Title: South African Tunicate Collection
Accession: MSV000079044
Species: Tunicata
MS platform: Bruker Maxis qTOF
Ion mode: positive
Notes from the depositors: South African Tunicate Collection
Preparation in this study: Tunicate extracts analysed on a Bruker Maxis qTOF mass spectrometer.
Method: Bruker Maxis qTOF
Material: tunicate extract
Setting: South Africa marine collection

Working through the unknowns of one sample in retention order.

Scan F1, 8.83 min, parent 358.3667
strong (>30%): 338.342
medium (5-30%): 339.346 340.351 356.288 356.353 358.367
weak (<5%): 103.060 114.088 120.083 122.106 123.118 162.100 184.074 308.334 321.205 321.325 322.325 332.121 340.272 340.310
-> Best ion formula, uncertain: C22H48NO2+. This scan alone may not settle the call.

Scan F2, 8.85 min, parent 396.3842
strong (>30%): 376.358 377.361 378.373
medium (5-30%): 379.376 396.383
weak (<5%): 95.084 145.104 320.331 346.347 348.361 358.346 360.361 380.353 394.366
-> Likely formula C25H49NO2 ([M+H]+, ion C25H50NO2+).

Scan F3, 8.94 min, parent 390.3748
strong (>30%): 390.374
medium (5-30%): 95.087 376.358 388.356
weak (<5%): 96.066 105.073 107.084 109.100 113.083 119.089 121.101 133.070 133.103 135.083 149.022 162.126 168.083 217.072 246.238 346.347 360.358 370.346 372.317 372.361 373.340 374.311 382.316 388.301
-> Ranked ion formulas (unconfirmed): C26H48NO+, score 0.76. If right, neutral C26H47NO, [M+H]+. Assuming C26H48NO+: fragments: 376.358 C25H46NO+, 372.361 C26H46N+, 346.347 C24H44N+, 121.101 C9H13+.

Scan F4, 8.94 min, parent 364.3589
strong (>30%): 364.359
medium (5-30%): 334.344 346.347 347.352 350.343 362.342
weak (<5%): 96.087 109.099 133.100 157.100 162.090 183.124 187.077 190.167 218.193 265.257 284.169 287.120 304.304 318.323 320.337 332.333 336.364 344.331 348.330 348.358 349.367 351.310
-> Precursor loses CH4O to 332.333. Ranked ion formulas (unconfirmed): C24H46NO+, score 0.89. If right, neutral C24H45NO, [M+H]+. Assuming C24H46NO+: peaks explained: 350.343 C23H44NO+, 348.330 C23H42NO+, 346.347 C24H44N+, 336.364 C23H46N+, 332.333 C23H42N+.

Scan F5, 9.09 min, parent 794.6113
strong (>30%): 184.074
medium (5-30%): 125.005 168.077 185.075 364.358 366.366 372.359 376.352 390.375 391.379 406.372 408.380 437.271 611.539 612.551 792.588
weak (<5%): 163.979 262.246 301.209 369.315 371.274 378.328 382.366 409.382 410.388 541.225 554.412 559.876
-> Likely formula C46H84NO7P ([M+H]+, ion C46H85NO7P+). Likely class: Glycerophospholipids. This scan alone may not settle the call.
Peaks: 184.074 C5H15NO4P+; 364.358 C24H46NO+; 369.315 C26H41O+; 382.366 C24H48NO2+; 390.375 C26H48NO+; 406.372 C26H48NO2+; 611.539 C41H71O3+

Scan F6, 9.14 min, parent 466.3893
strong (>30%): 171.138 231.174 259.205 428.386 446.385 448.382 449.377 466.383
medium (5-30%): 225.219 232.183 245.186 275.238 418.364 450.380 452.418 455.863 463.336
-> Precursor loses H2O to 448.382, HF to 446.385.

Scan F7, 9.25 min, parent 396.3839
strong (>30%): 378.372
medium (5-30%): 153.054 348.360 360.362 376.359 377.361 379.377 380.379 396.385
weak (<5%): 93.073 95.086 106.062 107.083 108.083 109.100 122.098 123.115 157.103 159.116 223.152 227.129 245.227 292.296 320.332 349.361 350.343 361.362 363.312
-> A weak lead: SPB 25:2;O2, C25H49NO2, [M+H]+.
Peaks: 122.098 C8H12N+; 348.360 C24H46N+; 360.362 C25H46N+; 378.372 C25H48NO+; 396.385 C25H50NO2+ (precursor)

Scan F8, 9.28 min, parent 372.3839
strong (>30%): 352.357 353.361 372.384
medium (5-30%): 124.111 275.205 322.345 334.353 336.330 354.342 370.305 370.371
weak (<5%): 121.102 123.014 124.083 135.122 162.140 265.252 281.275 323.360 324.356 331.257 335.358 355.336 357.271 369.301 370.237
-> Best ion formula, uncertain: C23H50NO2+.

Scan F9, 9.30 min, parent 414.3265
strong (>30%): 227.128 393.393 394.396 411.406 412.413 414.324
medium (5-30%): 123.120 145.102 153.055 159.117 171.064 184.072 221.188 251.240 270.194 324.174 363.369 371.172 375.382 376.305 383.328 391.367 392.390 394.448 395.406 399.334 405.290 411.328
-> Small ions: 145.102 C11H13+.

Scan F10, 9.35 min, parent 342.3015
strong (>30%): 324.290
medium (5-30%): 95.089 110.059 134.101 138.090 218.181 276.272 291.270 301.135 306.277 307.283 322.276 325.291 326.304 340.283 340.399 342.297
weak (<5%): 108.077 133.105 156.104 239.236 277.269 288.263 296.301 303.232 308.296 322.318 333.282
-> Likely formula C20H39NO3 ([M+H]+, ion C20H40NO3+).
Peaks: 110.059 C6H8NO+; 239.236 C16H31O+; 306.277 C20H36NO+; 324.290 C20H38NO2+; 342.297 C20H40NO3+ (precursor)

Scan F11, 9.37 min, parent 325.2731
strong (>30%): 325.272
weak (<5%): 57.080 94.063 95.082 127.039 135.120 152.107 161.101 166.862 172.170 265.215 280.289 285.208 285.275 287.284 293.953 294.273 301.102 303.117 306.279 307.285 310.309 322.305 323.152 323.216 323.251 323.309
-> Ion formula C20H37O3+; adduct and structure open. Another ion of the same compound would help confirm this.

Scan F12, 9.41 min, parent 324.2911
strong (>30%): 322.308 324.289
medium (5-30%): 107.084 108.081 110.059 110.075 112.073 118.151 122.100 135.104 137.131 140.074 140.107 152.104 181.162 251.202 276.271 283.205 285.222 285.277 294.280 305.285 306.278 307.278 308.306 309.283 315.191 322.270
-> Best ion formula, uncertain: C20H38NO2+.

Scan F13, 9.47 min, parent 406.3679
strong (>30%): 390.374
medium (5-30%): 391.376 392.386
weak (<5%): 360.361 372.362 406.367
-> Ranked ion formulas (unconfirmed): C26H48NO2+, score 0.83. If right, neutral C26H47NO2, [M+H]+.

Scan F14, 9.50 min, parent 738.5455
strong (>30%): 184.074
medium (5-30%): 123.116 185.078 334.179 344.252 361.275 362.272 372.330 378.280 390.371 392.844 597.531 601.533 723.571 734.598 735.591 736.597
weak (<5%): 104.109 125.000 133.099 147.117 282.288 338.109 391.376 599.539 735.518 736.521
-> Best ion formula, uncertain: C42H77NO7P+.
Peaks: 123.116 C9H15+; 147.117 C11H15+; 184.074 C5H15NO4P+; 361.275 C23H37O3+; 362.272 C22H36NO3+; 372.330 C25H42NO+; 390.371 C26H48NO+; 599.539 C40H71O3+; 601.533 C36H74O4P+

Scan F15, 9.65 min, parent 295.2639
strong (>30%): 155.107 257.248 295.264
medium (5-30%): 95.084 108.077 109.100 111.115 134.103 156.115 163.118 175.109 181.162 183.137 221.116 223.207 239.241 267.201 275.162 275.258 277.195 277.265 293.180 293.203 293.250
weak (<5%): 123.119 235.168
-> Best ion formula, uncertain: C19H35O2+.

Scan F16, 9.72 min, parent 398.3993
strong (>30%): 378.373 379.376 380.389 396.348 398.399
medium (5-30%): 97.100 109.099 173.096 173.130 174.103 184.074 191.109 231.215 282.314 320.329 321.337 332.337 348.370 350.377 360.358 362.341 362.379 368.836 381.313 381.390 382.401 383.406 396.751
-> Ion formula C25H52NO2+; adduct and structure open.

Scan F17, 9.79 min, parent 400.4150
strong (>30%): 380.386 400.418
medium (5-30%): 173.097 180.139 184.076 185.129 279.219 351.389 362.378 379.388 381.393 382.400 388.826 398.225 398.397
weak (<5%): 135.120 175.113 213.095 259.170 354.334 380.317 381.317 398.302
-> Best ion formula, uncertain: C25H54NO2+.

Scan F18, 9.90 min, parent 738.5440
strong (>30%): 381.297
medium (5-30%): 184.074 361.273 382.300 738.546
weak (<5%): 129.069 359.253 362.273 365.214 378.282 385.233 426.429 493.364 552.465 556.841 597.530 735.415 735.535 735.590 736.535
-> Best ion formula, uncertain: C42H77NO7P+.

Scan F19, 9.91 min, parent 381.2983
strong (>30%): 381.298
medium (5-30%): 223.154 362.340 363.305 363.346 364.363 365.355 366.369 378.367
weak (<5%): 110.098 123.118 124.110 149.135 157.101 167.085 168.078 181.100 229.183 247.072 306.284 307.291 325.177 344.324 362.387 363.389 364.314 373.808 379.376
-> Small ions: 157.101 C12H13+, 123.118 C9H15+, 110.098 C7H12N+.
